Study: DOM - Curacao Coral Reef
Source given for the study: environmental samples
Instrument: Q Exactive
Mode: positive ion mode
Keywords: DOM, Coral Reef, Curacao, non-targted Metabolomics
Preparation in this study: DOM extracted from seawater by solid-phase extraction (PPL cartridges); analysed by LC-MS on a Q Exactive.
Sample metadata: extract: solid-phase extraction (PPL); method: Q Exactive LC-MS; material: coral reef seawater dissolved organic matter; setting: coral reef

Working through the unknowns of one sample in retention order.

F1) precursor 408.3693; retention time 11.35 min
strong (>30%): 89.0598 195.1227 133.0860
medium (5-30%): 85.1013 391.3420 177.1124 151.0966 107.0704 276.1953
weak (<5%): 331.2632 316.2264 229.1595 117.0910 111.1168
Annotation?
Mass differences fit NH3 to 391.3420. By mass alone: 151.0966 C6H15O4+, 133.0860 C6H13O3+, 107.0704 C4H11O3+, 89.0598 C4H9O2+, 85.1013 C6H13+. Formula: undetermined. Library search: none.

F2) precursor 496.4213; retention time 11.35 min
strong (>30%): 89.0598 133.0859
medium (5-30%): 479.3943 [C26H55O7+ (loss of NH3)] 85.1013 [C6H13+] 177.1122 283.1753 [C12H27O7+] 285.2788
weak (<5%): 97.1013 [C7H13+] 111.1169 83.0857 117.0909
What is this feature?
Tentatively 3,6,9,12,15,18-Hexaoxadotriacontan-1-ol, CCCCCCCCCCCCCCOCCOCCOCCOCCOCCOCCO or a related isomer (C26H54O7, [M+NH4]+). Class: Organooxygen compounds.
Ranked candidates for C26H54O7 [M+NH4]+: 3,6,9,12,15,18-Hexaoxadotriacontan-1-ol, CCCCCCCCCCCCCCOCCOCCOCCOCCOCCOCCO: 0.59; none of these: 0.41

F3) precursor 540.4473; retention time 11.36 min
strong (>30%): 89.0598 133.0859
medium (5-30%): 177.1122 85.1013 [C6H13+] 523.4197 [C28H59O8+ (loss of NH3)] 327.2014 [C14H31O8+] 285.2791 [C18H37O2+] 97.1013 [C7H13+] 83.0857 [C6H11+] 111.1168 [C8H15+]
weak (<5%): 117.0910 [C6H13O2+] 329.3057 87.0442 221.1379
What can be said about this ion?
Tentatively CCCCCCCCCCCCCCOCCOCCOCCOCCOCCOCCOCCO or a related isomer (C28H58O8, [M+NH4]+). Class: Organooxygen compounds.
Ranked candidates for C28H58O8 [M+NH4]+: CCCCCCCCCCCCCCOCCOCCOCCOCCOCCOCCOCCO: 0.52; none of these: 0.48

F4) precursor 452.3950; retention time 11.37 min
strong (>30%): 89.0598 133.0859
medium (5-30%): 435.3680 [C24H51O6+ (loss of NH3)] 239.1490 [C10H23O6+] 85.1013 [C6H13+] 177.1122 285.2789
weak (<5%): 151.0966 [C6H15O4+] 97.1013 [C7H13+] 83.0857 195.1226 111.1169
Identity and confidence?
[M+NH4]+ of C24H50O6; probably CCCCCCCCCCCCCCOCCOCCOCCOCCOCCO or a near isomer. Class: Organooxygen compounds.
Ranked candidates for C24H50O6 [M+NH4]+: CCCCCCCCCCCCCCOCCOCCOCCOCCOCCO: 0.73; none of these: 0.27

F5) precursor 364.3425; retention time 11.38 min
strong (>30%): 89.0598 151.0966 [C6H15O4+]
medium (5-30%): 133.0859 347.3158 [C20H43O4+ (loss of NH3)] 85.1013 [C6H13+] 107.0703 [C4H11O3+]
What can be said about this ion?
Tentatively 2-[2-(2-tetradecoxyethoxy)ethoxy]ethanol, CCCCCCCCCCCCCCOCCOCCOCCO or a related isomer (C20H42O4, [M+NH4]+). Class: Organooxygen compounds.
Ranked candidates for C20H42O4 [M+NH4]+: 2-[2-(2-tetradecoxyethoxy)ethoxy]ethanol, CCCCCCCCCCCCCCOCCOCCOCCO: 0.61; none of these: 0.39

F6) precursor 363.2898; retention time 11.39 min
strong (>30%): 331.2636 [C22H35O2+ (loss of CH4O)] 303.2680 [C21H35O+ (loss of C2H4O2)] 95.0857 [C7H11+]
medium (5-30%): 81.0702 [C6H9+] 109.1013 [C8H13+] 121.1012 [C9H13+] 119.0856 [C9H11+] 133.1014 [C10H13+] 235.1696 [C15H23O2+ (loss of C8H16O)] 123.1167 [C9H15+] 137.1331 [C10H17+] 159.1168 [C12H15+] 107.0856 [C8H11+] 175.1478 [C13H19+ (loss of C10H20O3)] 163.1487 [C12H19+] 189.1642 [C14H21+ (loss of C9H18O3)] 135.1166 [C10H15+] 203.1805 [C15H23+ (loss of C8H16O3)] 135.0806 [C9H11O+] 93.0700 [C7H9+] 167.1059 [C10H15O2+ (loss of C13H24O)] 199.1487 [C15H19+ (loss of C8H20O3)] 313.2867 83.0858 [C6H11+] 179.1431 [C12H19O+ (loss of C11H20O2)]
What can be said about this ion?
Likely formula C23H38O3 ([M+H]+, ion C23H39O3+).

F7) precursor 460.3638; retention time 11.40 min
strong (>30%): 257.2113 [C15H29O3+]
medium (5-30%): 141.1274 [C9H17O+] 153.1274 [C10H17O+] 135.1172 [C10H15+] 95.0855 [C7H11+] 81.0702 [C6H9+] 109.1013 [C8H13+] 283.1911 115.0755 [C6H11O2+] 89.0598 171.1380 [C10H19O2+] 111.1172 [C8H15+] 319.2626 83.0857 [C6H11+] 99.0806 [C6H11O+] 411.3105 [C24H43O5+ (loss of CH7NO)] 121.1013 [C9H13+] 113.0599 [C6H9O2+] 129.0546 [C6H9O3+] 111.0441 [C6H7O2+] 123.1170 [C9H15+] 143.0708 [C7H11O3+]
weak (<5%): 363.3108 [C20H43O5+ (loss of C5H7NO)] 107.0858 [C8H11+] 93.0703 [C7H9+] 97.1013 [C7H13+] 273.2573 97.0650 [C6H9O+]
Annotation?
Likely formula C25H46O6 ([M+NH4]+, ion C25H50NO6+).

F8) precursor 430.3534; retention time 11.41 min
strong (>30%): 299.2581 [C18H35O3+ (loss of C6H13NO2)] 101.0598 [C5H9O2+] 263.2369 95.0856 [C7H11+] 245.2265 281.2477 [C18H33O2+ (loss of C6H15NO3)] 81.0701 [C6H9+] 97.1012 [C7H13+] 83.0857 [C6H11+] 109.1012 [C8H13+]
medium (5-30%): 111.1169 [C8H15+] 123.1169 [C9H15+] 155.1431 [C10H19O+] 83.0493 [C5H7O+] 430.3525 [C24H48NO5+ precursor] 161.1325 [C12H17+] 133.1013 [C10H13+] 147.1167 [C11H15+] 313.2736 [C19H37O3+ (loss of C5H11NO2)] 141.1273 [C9H17O+] 121.1012 [C9H13+] 243.1959 [C14H27O3+ (loss of C10H21NO2)] 137.1325 [C10H17+] 179.1431 [C12H19O+] 253.2528 [C17H33O+ (loss of C7H15NO4)] 135.1170 [C10H15+] 151.1120 [C10H15O+] 125.1323 [C9H17+]
Best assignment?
Likely formula C24H44O5 ([M+NH4]+, ion C24H48NO5+). A better scan would help confirm this.
Ranked candidates for C24H44O5 [M+NH4]+: CCCCCCCCCCCCCCCCC1(OC)C=CC(CC(=O)OC)OO1: 0.14; none of these: 0.86

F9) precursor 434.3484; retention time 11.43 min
strong (>30%): 227.1642 [C13H23O3+] 111.1170 [C8H15+] 95.0857 [C7H11+] 81.0701 [C6H9+] 245.2262 255.1146 109.1014 [C8H13+]
medium (5-30%): 135.1166 [C10H15+] 385.2959 [C22H41O5+ (loss of CH7NO)] 263.2365 153.1281 [C10H17O+] 137.1326 [C10H17+] 219.1383 [C14H19O2+] 229.1795 [C13H25O3+] 97.1012 [C7H13+] 129.0547 [C6H9O3+] 133.1017 [C10H13+] 83.0858 [C6H11+] 121.1014 [C9H13+] 93.0700 [C7H9+] 123.1170 [C9H15+] 97.0650 [C6H9O+] 103.0390 [C4H7O3+] 107.0856 [C8H11+] 87.0442 [C4H7O2+] 149.1328 [C11H17+] 119.0858 [C9H11+] 137.0964 [C9H13O+]
What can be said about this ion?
Tentative composition C23H48NO6+.

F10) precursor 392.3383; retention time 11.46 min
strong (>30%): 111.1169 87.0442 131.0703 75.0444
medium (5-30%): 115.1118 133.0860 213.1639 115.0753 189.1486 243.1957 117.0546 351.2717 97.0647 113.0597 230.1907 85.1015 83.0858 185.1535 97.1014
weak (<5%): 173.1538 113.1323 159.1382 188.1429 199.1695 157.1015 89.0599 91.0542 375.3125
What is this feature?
Candidate ion formulas, none certain: C21H46NO5+ 0.61. If C21H46NO5+: main product ions: 213.1639 C16H21+, 189.1486 C10H21O3+, 185.1535 C11H21O2+, 173.1538 C10H21O2+, 159.1382 C9H19O2+, 131.0703 C6H11O3+, 117.0546 C5H9O3+, 115.1118 C7H15O+, 115.0753 C6H11O2+, 113.1323 C8H17+, 113.0597 C6H9O2+, 111.1169 C8H15+, 97.1014 C7H13+, 97.0647 C6H9O+, 87.0442 C4H7O2+, 85.1015 C6H13+, 83.0858 C6H11+, 75.0444 C3H7O2+. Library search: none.

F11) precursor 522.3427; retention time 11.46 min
strong (>30%): 522.3424 [C29H48NO7+ precursor] 95.0856 [C7H11+] 276.2332 [C18H30NO+] 111.1169 [C8H15+] 109.1014 [C8H13+]
medium (5-30%): 316.1756 [C15H26NO6+] 97.0648 [C6H9O+] 81.0700 [C6H9+] 107.0855 [C8H11+] 121.1011 [C9H13+] 133.1012 [C10H13+] 111.0807 [C7H11O+] 93.0698 [C7H9+] 105.0700 [C8H9+] 135.1171 [C10H15+] 314.1619 89.0598 123.0806 [C8H11O+] 179.1794 [C13H23+] 119.0856 [C9H11+] 116.0701 [C5H10NO2+] 97.1011 [C7H13+] 147.1166 [C11H15+] 207.1739 [C14H23O+] 123.1173 [C9H15+] 125.0962 [C8H13O+] 147.0805 [C10H11O+] 83.0857 [C6H11+]
Which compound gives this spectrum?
Tentatively Methyl tumonoate B, CCCCCCCC=C(C)C(O)C(C)C(=O)N1CCCC1C(=O)OC(C(=O)OC(C)C(=O)OC)C(C)CC or a related isomer (C29H49NO8, [M+H-H2O]+). Class: Peptidomimetics.
Ranked candidates for C29H49NO8 [M+H-H2O]+: Methyl tumonoate B, CCCCCCCC=C(C)C(O)C(C)C(=O)N1CCCC1C(=O)OC(C(=O)OC(C)C(=O)OC)C(C)CC: 0.27; none of these: 0.73

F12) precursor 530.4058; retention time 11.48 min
strong (>30%): 309.2426 [C19H33O3+] 277.2165 [C18H29O2+] 95.0856 [C7H11+] 113.0963 [C7H13O+] 165.1275 [C11H17O+] 121.1013 [C9H13+] 139.1118 [C9H15O+] 327.2532 [C19H35O4+] 295.2272 [C18H31O3+] 147.1169 [C11H15+] 185.1177 [C10H17O3+] 125.0962 [C8H13O+]
medium (5-30%): 81.0701 [C6H9+] 203.1276 [C10H19O4+] 197.1535 [C12H21O2+] 157.1224 [C9H17O2+] 85.1014 [C6H13+] 217.1435 [C11H21O4+] 149.0962 [C10H13O+] 107.0857 [C8H11+] 97.1013 [C7H13+] 93.0700 [C7H9+] 291.2322 [C19H31O2+] 193.1227 [C12H17O2+] 225.1488 [C13H21O3+] 109.1013 [C8H13+] 259.2052 [C18H27O+] 83.0857 [C6H11+]
Best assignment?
Tentative composition C29H56NO7+.

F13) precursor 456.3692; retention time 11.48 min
strong (>30%): 111.1170 [C8H15+] 199.1694 [C12H23O2+]
medium (5-30%): 223.1696 [C14H23O2+] 95.0857 [C7H11+] 81.0703 [C6H9+] 109.1013 [C8H13+] 277.2176 133.1015 [C10H13+] 107.0857 [C8H11+] 167.1068 [C10H15O2+] 121.1015 [C9H13+] 259.2057 203.1800 [C15H23+] 153.0911 [C9H13O2+] 221.1905 [C15H25O+] 151.1120 [C10H15O+] 93.0700 [C7H9+] 123.1168 [C9H15+] 135.1169 [C10H15+] 97.1014 [C7H13+] 231.2106 [C17H27+] 83.0859 [C6H11+] 161.1328 [C12H17+] 149.1328 [C11H17+] 239.1996 147.1170 [C11H15+] 223.1332 [C13H19O3+] 119.0858 [C9H11+]
Identity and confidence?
Tentative composition C26H50NO5+.

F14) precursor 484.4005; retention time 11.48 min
strong (>30%): 219.1744 [C15H23O+]
medium (5-30%): 109.1013 [C8H13+] 173.1174 [C9H17O3+] 172.1333 [C9H18NO2+] 95.0857 [C7H11+] 228.1963 [C13H26NO2+] 81.0700 [C6H9+] 175.1484 [C13H19+] 97.1012 [C7H13+] 91.0541 [C7H7+] 155.1066 [C9H15O2+] 111.1167 [C8H15+] 83.0858 [C6H11+] 121.1013 [C9H13+] 299.2562 249.2064 [C13H29O4+] 193.1585 [C13H21O+] 263.2355 119.0857 [C9H11+] 123.1169 [C9H15+] 107.0856 [C8H11+] 133.1012 [C10H13+] 135.1171 [C10H15+] 137.0961 [C9H13O+]
weak (<5%): 245.2267 [C18H29+] 105.0699 [C8H9+] 161.1325 [C12H17+] 257.2118 [C15H29O3+]
Identity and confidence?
Tentative composition C28H54NO5+.

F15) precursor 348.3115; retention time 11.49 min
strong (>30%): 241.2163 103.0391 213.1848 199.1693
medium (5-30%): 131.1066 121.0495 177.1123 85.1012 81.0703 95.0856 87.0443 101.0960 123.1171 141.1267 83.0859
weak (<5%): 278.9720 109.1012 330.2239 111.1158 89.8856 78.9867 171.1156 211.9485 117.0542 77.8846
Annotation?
Ion formula C19H42NO4+; adduct and structure open. A better scan would help confirm this.

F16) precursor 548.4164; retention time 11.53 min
strong (>30%): 139.1118 [C9H15O+] 89.0599 203.1277 [C10H19O4+]
medium (5-30%): 253.1953 [C19H25+] 451.3645 [C24H51O7+ (loss of C5H7NO)] 133.0859 93.0701 [C7H9+] 107.0855 [C8H11+] 107.0492 [C7H7O+] 193.1216 [C12H17O2+] 81.0702 [C6H9+] 125.0960 [C8H13O+] 83.0491 [C5H7O+] 119.0855 [C9H11+] 133.1011 [C10H13+] 111.1169 [C8H15+] 109.1013 [C8H13+] 159.1171 [C12H15+] 197.1326 [C15H17+] 149.0598 [C9H9O2+] 225.1485 [C13H21O3+] 83.0857 [C6H11+] 95.0857 [C7H11+] 281.1910 [C20H25O+] 105.0700 [C8H9+] 121.1014 [C9H13+] 145.1013 [C11H13+] 97.1012 [C7H13+]
Identity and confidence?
Tentative composition C29H58NO8+. Another ion of the same compound would help confirm this.

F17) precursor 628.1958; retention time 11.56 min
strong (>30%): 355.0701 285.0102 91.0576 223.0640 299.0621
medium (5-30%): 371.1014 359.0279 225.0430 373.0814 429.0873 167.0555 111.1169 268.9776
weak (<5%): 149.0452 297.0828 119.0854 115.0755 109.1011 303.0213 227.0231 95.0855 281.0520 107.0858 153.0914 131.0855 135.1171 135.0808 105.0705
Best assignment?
Likely siloxane background ion.

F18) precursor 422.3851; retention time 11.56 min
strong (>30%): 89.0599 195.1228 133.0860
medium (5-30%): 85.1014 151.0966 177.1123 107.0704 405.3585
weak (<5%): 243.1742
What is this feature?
By mass alone: 151.0966 C6H15O4+, 133.0860 C6H13O3+, 107.0704 C4H11O3+, 89.0599 C4H9O2+, 85.1014 C6H13+. Formula: undetermined. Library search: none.

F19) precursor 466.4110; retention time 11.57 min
strong (>30%): 89.0598 133.0860 239.1492 [C10H23O6+]
medium (5-30%): 287.2011 111.1170 [C8H15+] 466.4059 [C25H56NO6+ precursor] 85.1014 [C6H13+] 177.1122 225.1850 [C14H25O2+] 95.0855 [C7H11+] 91.0544 [C7H7+] 195.1230 [C8H19O5+] 201.1638 [C15H21+] 109.1010 [C8H13+] 449.3851 [C25H53O6+ (loss of NH3)] 259.1695 151.0969 [C6H15O4+] 87.0443 [C4H7O2+]
weak (<5%): 93.0699 [C7H9+] 145.1014 [C11H13+] 81.0702 [C6H9+] 241.1946 [C18H25+] 105.0702 233.1519 199.1491 135.1170 187.1485 269.1896
Best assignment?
Tentatively CCCCCCCCCCCCCCCOCCOCCOCCOCCOCCO or a related isomer (C25H52O6, [M+NH4]+). Class: Organooxygen compounds.
Ranked candidates for C25H52O6 [M+NH4]+: CCCCCCCCCCCCCCCOCCOCCOCCOCCOCCO: 0.34; none of these: 0.66
